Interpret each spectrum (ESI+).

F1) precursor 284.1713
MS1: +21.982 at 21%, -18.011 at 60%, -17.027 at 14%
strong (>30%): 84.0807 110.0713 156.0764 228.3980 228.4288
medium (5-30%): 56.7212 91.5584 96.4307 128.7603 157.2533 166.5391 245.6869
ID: Composition C12H22N5O3+; not identified further. Much of the strong signal is not assigned to this ion. Elutes at 18.0 min. Energy setting: 50.

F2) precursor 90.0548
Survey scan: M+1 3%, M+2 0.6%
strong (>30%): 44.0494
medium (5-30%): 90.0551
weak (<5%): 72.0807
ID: Tentatively Alanine, CC(N)C(=O)O (C3H7NO2, [M+H]+). Likely class: Carboxylic acids and derivatives. Estimated probability 0.51. Elutes at 18.0 min. Energy setting: 50.
Annotated peaks: 44.0494 C2H6N+ (CH2O2 lost); 90.0551 C3H8NO2+ precursor
Chance of each structure for C3H7NO2 [M+H]+: Alanine, CC(N)C(=O)O: 0.51; Sarcosine, CNCC(=O)O: 0.13; none of these: 0.36

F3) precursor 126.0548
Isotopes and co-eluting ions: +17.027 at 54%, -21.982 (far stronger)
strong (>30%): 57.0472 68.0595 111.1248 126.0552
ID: Best ion formula, uncertain: C6H8NO2+. Elutes at 18.0 min. Energy setting: 50.

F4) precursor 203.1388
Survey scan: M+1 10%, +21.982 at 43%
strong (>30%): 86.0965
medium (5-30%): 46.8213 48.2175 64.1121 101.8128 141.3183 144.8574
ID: Composition C9H19N2O3+; not identified further. This scan alone may not settle the call. Much of the strong signal is not assigned to this ion. Elutes at 18.0 min. Energy setting: 50.

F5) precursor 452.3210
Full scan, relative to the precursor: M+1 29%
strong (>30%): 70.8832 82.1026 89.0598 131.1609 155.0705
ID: Tentatively Bis[2-(2-butoxyethoxy)ethyl] hexandioate, CCCCOCCOCCOC(=O)CCCCC(=O)OCCOCCOCCCC (C22H42O8, [M+NH4]+). This scan alone may not settle the call. Estimated probability 0.68. Elutes at 18.0 min. Energy setting: 50.
Annotated peaks: 89.0598 C4H9O2+; 155.0705 C8H11O3+
Chance of each structure for C22H42O8 [M+NH4]+: Bis[2-(2-butoxyethoxy)ethyl] hexandioate, CCCCOCCOCCOC(=O)CCCCC(=O)OCCOCCOCCCC: 0.68; bis[2-[2-(2-methylpropoxy)ethoxy]ethyl] hexanedioate, CC(C)COCCOCCOC(=O)CCCCC(=O)OCCOCCOCC(C)C: 0.04; none of these: 0.28

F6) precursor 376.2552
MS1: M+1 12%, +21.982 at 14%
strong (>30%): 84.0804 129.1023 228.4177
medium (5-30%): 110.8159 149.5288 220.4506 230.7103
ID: Likely formula C16H33N5O5 ([M+H]+, ion C16H34N5O5+). Much of the strong signal is not assigned to this ion. Elutes at 17.9 min. Energy setting: 50.

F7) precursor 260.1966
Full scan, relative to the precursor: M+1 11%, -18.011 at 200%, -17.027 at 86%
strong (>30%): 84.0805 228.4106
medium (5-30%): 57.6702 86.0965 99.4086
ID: Likely formula C12H25N3O3 ([M+H]+, ion C12H26N3O3+). Estimated probability 0.97. Elutes at 18.0 min. Energy setting: 50.
Annotated peaks: 84.0805 C5H10N+ (C7H16N2O3 lost); 86.0965 C5H12N+ (C7H14N2O3 lost)

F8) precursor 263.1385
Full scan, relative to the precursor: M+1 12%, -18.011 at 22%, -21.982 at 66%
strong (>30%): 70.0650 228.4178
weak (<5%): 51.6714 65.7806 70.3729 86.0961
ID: Likely formula C14H18N2O3 ([M+H]+, ion C14H19N2O3+). Estimated probability 0.86. Elutes at 17.9 min. Energy setting: 50.
Annotated peaks: 70.0650 C4H8N+ (C10H11NO3 lost); 86.0961 C5H12N+ (C9H7NO3 lost)

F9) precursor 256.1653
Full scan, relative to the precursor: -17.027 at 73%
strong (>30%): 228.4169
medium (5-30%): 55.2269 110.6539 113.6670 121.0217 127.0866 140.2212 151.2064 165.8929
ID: Best ion formula, uncertain: C12H22N3O3+. Much of the strong signal is not assigned to this ion. Elutes at 18.0 min. Energy setting: 50.

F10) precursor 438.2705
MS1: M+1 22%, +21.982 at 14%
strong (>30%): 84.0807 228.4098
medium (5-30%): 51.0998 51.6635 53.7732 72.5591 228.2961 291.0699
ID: Composition C21H36N5O5+; not identified further. This scan alone may not settle the call. Much of the strong signal is not assigned to this ion. Elutes at 17.9 min. Energy setting: 50.

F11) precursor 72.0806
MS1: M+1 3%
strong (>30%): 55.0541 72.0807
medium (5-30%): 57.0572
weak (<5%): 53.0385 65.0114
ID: Composition C4H10N+; not identified further. Possibly formed in the source. Estimated probability 1.00. Elutes at 18.0 min. Energy setting: 50.
Annotated peaks: 55.0541 C4H7+ (NH3 lost); 72.0807 C4H10N+ precursor

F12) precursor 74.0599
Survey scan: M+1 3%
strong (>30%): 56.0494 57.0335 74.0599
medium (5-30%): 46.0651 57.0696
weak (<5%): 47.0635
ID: Likely formula C3H7NO ([M+H]+, ion C3H8NO+). Estimated probability 0.89. Elutes at 18.0 min. Energy setting: 50.
Annotated peaks: 46.0651 C2H8N+ (CO lost); 56.0494 C3H6N+ (H2O lost); 57.0335 C3H5O+ (NH3 lost); 74.0599 C3H8NO+ precursor
Chance of each structure for C3H7NO [M+H]+: Aminoacetone, CC(=O)CN: 0.39; Propanamide, CCC(N)=O: 0.09; 2-aminoprop-2-en-1-ol, C=C(N)CO: 0.03; none of these: 0.49

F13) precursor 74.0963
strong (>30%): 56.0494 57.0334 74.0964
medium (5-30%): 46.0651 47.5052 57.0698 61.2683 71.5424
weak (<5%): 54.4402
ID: Likely formula C4H11N ([M+H]+, ion C4H12N+). The spectrum may be mixed. Elutes at 18.0 min. Energy setting: 50.

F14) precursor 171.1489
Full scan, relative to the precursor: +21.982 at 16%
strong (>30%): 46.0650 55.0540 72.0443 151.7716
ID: Likely formula C9H18N2O ([M+H]+, ion C9H19N2O+). Likely class: Organic carbonic acids and derivatives. Estimated probability 0.99. Elutes at 17.9 min. Energy setting: 50.
Annotated peaks: 46.0650 C2H8N+ (C7H11NO lost); 55.0540 C4H7+ (C5H12N2O lost); 72.0443 C3H6NO+ (C6H13N lost)
Chance of each structure for C9H18N2O [M+H]+: 3-Cyclohexyl-1,1-dimethylurea, CN(C)C(=O)NC1CCCCC1: 0.27; none of these: 0.73

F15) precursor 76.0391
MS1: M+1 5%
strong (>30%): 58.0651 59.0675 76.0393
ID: Best ion formula, uncertain: C2H6NO2+. Much of the strong signal is not assigned to this ion. Elutes at 18.0 min. Energy setting: 50.

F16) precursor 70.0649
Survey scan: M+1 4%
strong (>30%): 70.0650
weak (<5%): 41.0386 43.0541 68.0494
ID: Composition C4H8N+; not identified further. Estimated probability 0.99. Elutes at 17.9 min. Energy setting: 50.
Annotated peaks: 41.0386 C3H5+ (CH3N lost); 43.0541 C3H7+ (HCN lost); 70.0650 C4H8N+ precursor

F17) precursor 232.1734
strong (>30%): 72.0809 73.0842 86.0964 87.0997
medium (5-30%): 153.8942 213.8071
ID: [M+H]+ of C11H22N2O3; a weak lead is ValylIsoleucine, CCC(C)C(NC(=O)C(N)C(C)C)C(=O)O or something close to it. Likely class: Carboxylic acids and derivatives. The selected precursor is its M+1 isotope peak. Estimated probability 0.51. Elutes at 18.0 min. Energy setting: 50.

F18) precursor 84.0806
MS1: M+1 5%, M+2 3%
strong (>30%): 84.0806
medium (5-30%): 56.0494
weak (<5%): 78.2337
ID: Composition C5H10N+; not identified further. This scan alone may not settle the call. Estimated probability 0.98. Elutes at 17.9 min. Energy setting: 50.
Annotated peaks: 56.0494 C3H6N+ (C2H4 lost); 84.0806 C5H10N+ precursor
Chance of each structure for C5H9N [M+H]+: Pentanenitrile, CCCCC#N: 0.11; 2-Methylbutyronitrile, CCC(C)C#N: 0.04; none of these: 0.85

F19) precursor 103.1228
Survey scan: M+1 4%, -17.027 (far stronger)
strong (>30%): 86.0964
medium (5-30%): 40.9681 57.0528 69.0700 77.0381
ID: [M+H]+ of C5H14N2, probably Cadaverine, NCCCCCN. Likely class: Organonitrogen compounds. Estimated probability 0.85. Elutes at 17.9 min. Energy setting: 50.
Annotated peaks: 86.0964 C5H12N+ (NH3 lost)
Chance of each structure for C5H14N2 [M+H]+: Cadaverine, NCCCCCN: 0.85; none of these: 0.15

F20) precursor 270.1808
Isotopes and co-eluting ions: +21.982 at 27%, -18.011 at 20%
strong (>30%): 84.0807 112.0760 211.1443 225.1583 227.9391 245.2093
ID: Composition C13H24N3O3+; not identified further. This scan alone may not settle the call. Elutes at 18.0 min. Energy setting: 50.

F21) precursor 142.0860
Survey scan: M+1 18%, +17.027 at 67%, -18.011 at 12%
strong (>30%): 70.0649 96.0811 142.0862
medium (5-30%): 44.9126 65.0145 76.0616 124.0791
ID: Likely formula C7H11NO2 ([M+H]+, ion C7H12NO2+). Estimated probability 0.71. Elutes at 17.9 min. Energy setting: 50.
Annotated peaks: 70.0649 C4H8N+ (C3H4O2 lost); 96.0811 C6H10N+ (CH2O2 lost); 142.0862 C7H12NO2+ precursor

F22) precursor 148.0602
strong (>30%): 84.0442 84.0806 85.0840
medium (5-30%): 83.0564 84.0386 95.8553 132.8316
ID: [M+H]+ of C5H9NO4, probably glutamic acid, NC(CCC(=O)O)C(=O)O. The spectrum may be mixed. Elutes at 18.0 min. Energy setting: 50.

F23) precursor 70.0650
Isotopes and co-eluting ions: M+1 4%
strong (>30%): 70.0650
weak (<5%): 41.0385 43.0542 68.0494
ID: Composition C4H8N+; not identified further. Estimated probability 0.99. Elutes at 18.0 min. Energy setting: 50.
Annotated peaks: 41.0385 C3H5+ (CH3N lost); 43.0542 C3H7+ (HCN lost); 70.0650 C4H8N+ precursor

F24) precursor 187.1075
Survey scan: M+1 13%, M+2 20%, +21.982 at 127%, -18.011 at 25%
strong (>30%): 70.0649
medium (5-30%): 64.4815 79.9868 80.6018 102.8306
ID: Likely formula C8H14N2O3 ([M+H]+, ion C8H15N2O3+). This scan alone may not settle the call. Estimated probability 0.72. Elutes at 17.9 min. Energy setting: 50.
Annotated peaks: 70.0649 C4H8N+ (C4H7NO3 lost)
Chance of each structure for C8H14N2O3 [M+H]+: Alanyl-proline, CC(N)C(=O)N1CCCC1C(=O)O: 0.11; Methyl prolylglycinate, COC(=O)CNC(=O)C1CCCN1: 0.06; none of these: 0.83

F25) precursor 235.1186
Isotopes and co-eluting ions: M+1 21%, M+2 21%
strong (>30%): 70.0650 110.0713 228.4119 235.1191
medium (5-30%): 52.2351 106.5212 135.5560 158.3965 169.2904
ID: [M+H]+ of C11H14N4O2, probably Cyclo(his-pro), O=C1C(Cc2cnc[nH]2)N=C(O)C2CCCN12. Elutes at 17.9 min. Energy setting: 50.

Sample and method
Instrument: Thermo Orbitrap Exploris 240
Run type: pooled QC
Sample metadata: material: Bacterial cells
Dataset: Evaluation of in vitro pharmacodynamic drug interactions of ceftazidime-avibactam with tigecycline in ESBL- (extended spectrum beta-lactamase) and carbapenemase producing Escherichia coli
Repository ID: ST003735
